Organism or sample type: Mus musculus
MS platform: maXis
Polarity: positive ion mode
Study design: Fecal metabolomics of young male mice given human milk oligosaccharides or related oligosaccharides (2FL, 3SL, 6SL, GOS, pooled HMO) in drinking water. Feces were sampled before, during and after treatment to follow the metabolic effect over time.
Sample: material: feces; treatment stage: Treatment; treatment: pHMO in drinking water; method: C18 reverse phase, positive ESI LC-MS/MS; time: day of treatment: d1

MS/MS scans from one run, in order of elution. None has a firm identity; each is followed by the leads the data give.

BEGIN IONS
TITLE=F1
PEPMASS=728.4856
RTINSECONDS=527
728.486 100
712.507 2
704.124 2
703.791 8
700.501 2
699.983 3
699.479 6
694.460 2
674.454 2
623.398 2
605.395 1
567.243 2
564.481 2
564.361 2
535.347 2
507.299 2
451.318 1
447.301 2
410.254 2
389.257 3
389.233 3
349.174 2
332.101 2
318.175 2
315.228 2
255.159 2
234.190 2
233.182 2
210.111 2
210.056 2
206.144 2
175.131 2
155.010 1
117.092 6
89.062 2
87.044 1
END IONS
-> Mass differences fit 3 H2O to 674.454. Small ions: 117.092 C6H13O2+, 87.044 C4H7O2+.

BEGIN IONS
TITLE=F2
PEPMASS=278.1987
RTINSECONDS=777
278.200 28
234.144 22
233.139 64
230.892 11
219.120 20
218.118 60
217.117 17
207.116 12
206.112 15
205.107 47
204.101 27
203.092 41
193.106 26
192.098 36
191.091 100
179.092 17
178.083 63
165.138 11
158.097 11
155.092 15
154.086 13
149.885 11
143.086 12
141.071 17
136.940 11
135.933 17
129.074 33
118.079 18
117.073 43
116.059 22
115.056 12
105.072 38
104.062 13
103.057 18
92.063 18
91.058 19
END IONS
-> Unknown.

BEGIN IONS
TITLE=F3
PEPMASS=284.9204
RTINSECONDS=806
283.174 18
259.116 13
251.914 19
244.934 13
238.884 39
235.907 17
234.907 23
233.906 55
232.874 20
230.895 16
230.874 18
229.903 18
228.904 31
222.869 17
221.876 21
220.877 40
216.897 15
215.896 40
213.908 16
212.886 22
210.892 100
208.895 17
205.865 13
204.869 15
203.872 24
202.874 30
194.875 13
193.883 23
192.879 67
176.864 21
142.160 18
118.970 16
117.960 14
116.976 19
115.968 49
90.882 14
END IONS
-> Likely inorganic or metal-containing ion.

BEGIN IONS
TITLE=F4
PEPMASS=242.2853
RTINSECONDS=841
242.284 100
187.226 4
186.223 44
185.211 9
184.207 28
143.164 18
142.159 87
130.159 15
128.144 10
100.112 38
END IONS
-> Mass differences fit C4H8 to 186.223. Likely Tetrabutylammonium, CCCC[N+](CCCC)(CCCC)CCCC (C16H36N, [M]+). Class: Organonitrogen compounds.
Possible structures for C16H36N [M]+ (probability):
  Tetrabutylammonium, CCCC[N+](CCCC)(CCCC)CCCC, p=80%
  none of these, p=20%
